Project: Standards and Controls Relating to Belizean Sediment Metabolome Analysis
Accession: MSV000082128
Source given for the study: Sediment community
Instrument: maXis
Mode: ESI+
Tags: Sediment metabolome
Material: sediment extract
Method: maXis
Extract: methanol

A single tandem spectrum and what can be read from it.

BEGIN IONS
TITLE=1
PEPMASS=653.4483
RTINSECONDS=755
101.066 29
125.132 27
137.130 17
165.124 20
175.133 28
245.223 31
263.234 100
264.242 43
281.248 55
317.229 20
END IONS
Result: Formula: undetermined. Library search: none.
